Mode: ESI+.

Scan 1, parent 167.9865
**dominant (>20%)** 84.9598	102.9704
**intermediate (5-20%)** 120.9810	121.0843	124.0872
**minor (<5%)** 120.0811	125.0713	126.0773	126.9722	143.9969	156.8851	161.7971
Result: Probably not a sample metabolite as such: calcium adduct ion, CaC3H9O3Cl+. Estimated probability 0.62. Retention 8.6 min.
